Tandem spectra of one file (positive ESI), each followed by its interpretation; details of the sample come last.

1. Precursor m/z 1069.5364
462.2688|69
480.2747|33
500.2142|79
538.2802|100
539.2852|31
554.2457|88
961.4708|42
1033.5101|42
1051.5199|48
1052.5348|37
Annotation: Ion formula probably C52H90KN2O14S2+. Another ion of the same compound would help confirm this. Retention time: 266 s.
Peak assignments: 1033.5101: C52H86KN2O12S2+; 1051.5199: C52H88KN2O13S2+; 1052.5348: C52H89KN2O13S2+•

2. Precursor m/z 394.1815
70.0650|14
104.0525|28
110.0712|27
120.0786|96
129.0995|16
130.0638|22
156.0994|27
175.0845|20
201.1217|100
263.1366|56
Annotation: C19H28N3O4S+; most likely C19H27N3O4S as [M+H]+. No structure assigned. Retention time: 198 s.
Ranked candidates for C19H27N3O4S [M+H]+: 47% Met-Pro-Phe, CSCCC(N)C(=O)N1CCCC1C(=O)NC(Cc1ccccc1)C(=O)O; 4% Met-Phe-Pro, CSCCC(N)C(=O)NC(Cc1ccccc1)C(=O)N1CCCC1C(=O)O; 49% other
Peak assignments: 70.0650: C4H8N+; 104.0525: C4H10NS+; 110.0712: C5H8N3+; 130.0638: C9H8N+; 156.0994: C8H14NO2+; 175.0845: C10H11N2O+; 201.1217: C9H17N2O3+; 263.1366: C14H19N2O3+

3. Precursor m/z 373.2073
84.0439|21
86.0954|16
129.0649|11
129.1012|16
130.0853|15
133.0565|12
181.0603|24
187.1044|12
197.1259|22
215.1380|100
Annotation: C16H29N4O6+; most likely C16H28N4O6 as [M+H]+. No structure assigned. Retention time: 46 s.
Peak assignments: 84.0439: C4H6NO+; 86.0954: C5H12N+; 129.0649: C5H9N2O2+; 129.1012: C6H13N2O+; 130.0853: C6H12NO2+; 181.0603: C8H9N2O3+; 197.1259: C10H17N2O2+; 215.1380: C10H19N2O3+

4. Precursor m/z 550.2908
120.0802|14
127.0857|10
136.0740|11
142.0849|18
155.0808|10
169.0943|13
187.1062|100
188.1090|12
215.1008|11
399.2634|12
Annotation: No formula scored well. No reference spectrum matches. Retention time: 199 s.

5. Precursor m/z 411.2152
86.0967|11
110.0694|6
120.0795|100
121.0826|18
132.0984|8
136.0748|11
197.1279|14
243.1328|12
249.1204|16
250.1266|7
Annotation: By mass alone: 86.0967 C5H12N+. No formula scored well. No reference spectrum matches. Retention time: 208 s.

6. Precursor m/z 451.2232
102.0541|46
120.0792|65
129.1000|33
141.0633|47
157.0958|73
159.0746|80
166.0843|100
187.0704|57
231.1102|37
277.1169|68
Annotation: By mass alone: 159.0746 C6H11N2O3+, 102.0541 C4H8NO2+. No formula scored well. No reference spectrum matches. Retention time: 164 s.

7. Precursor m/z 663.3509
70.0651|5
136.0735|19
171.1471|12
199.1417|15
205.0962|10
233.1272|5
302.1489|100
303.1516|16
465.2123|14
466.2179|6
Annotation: Likely Tynorphin, CC(C)C(N)C(=O)NC(C(=O)NC(Cc1ccc(O)cc1)C(=O)N1CCCC1C(=O)NC(Cc1c[nH]c2ccccc12)C(=O)O)C(C)C or a close isomer (C35H46N6O7, [M+H]+). Likely class: Polypeptides. Retention time: 226 s.
Ranked candidates for C35H46N6O7 [M+H]+: 75% Tynorphin, CC(C)C(N)C(=O)NC(C(=O)NC(Cc1ccc(O)cc1)C(=O)N1CCCC1C(=O)NC(Cc1c[nH]c2ccccc12)C(=O)O)C(C)C; 25% other
Peak assignments: 70.0651: C4H8N+; 136.0735: C8H10NO+; 171.1471: C9H19N2O+; 199.1417: C10H19N2O2+; 205.0962: C11H13N2O2+; 233.1272: C13H17N2O2+; 465.2123: C25H29N4O5+

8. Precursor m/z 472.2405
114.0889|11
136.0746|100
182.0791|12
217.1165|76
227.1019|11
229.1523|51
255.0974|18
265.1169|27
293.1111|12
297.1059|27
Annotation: C20H34N5O8+; most likely C20H33N5O8 as [M+H]+. No structure assigned. A better scan would help confirm this. Retention time: 141 s.
Ranked candidates for C20H33N5O8 [M+H]+: 12% CC(=O)NC(C(=O)NC(CC(N)=O)C(=O)N1CCCC1C(=O)NC(C(=O)O)C(C)O)C(C)C (in silico); 88% other
Peak assignments: 136.0746: C8H10NO+; 182.0791: C9H12NO3+; 217.1165: C9H17N2O4+; 227.1019: C10H15N2O4+; 229.1523: C11H21N2O3+; 265.1169: C13H17N2O4+; 293.1111: C14H17N2O5+; 297.1059: C13H17N2O6+

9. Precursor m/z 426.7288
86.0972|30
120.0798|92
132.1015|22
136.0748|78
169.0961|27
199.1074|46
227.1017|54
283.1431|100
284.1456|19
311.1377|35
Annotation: By mass alone: 132.1015 C6H14NO2+. No formula scored well. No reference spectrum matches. Retention time: 245 s.

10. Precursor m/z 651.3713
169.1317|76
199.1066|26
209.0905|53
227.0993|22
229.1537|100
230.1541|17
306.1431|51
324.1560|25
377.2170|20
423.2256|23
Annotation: Ion formula probably C31H51N6O9+. Retention time: 206 s.
Peak assignments: 169.1317: C9H17N2O+; 199.1066: C9H15N2O3+; 209.0905: C10H13N2O3+; 229.1537: C11H21N2O3+; 306.1431: C15H20N3O4+; 324.1560: C20H22NO3+; 377.2170: C19H29N4O4+

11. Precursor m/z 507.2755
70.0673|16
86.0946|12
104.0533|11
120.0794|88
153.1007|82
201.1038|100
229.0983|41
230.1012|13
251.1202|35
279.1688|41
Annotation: By mass alone: 86.0946 C5H12N+. No formula scored well. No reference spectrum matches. Retention time: 231 s.

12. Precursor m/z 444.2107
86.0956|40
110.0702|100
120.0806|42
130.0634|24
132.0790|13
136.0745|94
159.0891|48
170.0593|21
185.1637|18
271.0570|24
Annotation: By mass alone: 86.0956 C5H12N+. Commonly read as 86.0956 (leucine or isoleucine immonium), though other structures fit. No formula scored well. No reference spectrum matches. Retention time: 213 s.

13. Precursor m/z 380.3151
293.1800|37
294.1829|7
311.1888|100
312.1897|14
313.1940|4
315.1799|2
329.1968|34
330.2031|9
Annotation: Ion formula probably C23H42NO3+. Much of the strong signal is not assigned to this ion. Retention time: 474 s.

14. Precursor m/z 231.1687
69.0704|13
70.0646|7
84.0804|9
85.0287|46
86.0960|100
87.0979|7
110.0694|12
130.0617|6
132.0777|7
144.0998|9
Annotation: Tentatively ValylIsoleucine, CCC(C)C(NC(=O)C(N)C(C)C)C(=O)O or a related isomer (C11H22N2O3, [M+H]+). Likely class: Carboxylic acids and derivatives. Retention time: 48 s.
Peak assignments: 69.0704: C5H9+; 70.0646: C4H8N+; 84.0804: C5H10N+; 85.0287: C4H5O2+; 86.0960: C5H12N+; 144.0998: C7H14NO2+

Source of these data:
Source: Mus musculus
Instrument: impact
Preparation in this study: C18 reversed-phase UHPLC, Bruker Maxis Impact QTOF, positive polarity data-dependent MS/MS; 5 µL injection; samples in 96-well plates.
Sample: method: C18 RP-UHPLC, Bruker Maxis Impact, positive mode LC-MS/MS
